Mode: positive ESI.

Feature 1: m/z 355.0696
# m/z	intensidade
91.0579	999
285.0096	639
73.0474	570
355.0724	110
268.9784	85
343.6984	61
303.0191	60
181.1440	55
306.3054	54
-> Reads as siloxane background ion. RT = 924 s

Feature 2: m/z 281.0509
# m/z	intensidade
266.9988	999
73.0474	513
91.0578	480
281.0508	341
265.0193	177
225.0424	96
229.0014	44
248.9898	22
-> Reads as siloxane background ion. RT = 920 s

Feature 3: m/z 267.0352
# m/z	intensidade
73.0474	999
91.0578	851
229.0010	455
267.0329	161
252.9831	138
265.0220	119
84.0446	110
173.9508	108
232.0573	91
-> Reads as iron adduct ion (FeC8H19O4S+). This scan alone may not settle the call. RT = 923 s

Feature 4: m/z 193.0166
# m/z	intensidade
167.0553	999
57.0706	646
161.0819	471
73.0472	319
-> Reads as siloxane background ion. RT = 924 s

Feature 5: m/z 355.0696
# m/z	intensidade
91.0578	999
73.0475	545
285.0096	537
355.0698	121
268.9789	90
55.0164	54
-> Reads as siloxane background ion. RT = 919 s

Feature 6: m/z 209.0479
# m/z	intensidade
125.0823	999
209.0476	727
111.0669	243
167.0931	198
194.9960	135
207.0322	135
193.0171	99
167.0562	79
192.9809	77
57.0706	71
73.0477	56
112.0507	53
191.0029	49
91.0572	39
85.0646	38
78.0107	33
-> Small ions: 111.0669 C4H7N4+. RT = 923 s

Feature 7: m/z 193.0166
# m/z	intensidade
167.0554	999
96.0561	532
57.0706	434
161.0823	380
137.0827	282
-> Reads as magnesium adduct ion (MgC8H9O2S+). This scan alone may not settle the call. RT = 919 s

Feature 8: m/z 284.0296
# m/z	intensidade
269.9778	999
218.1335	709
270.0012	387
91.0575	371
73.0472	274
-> Reads as inorganic or metal-containing ion. This scan alone may not settle the call. RT = 919 s

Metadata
Source given for the study: environmental samples
Instrument: Q Exactive
Preparation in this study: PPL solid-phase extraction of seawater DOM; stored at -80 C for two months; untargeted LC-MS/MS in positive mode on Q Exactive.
Method: LC-MS/MS positive mode, Q Exactive
Material: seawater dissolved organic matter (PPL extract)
Setting: shipboard incubation experiment
Title: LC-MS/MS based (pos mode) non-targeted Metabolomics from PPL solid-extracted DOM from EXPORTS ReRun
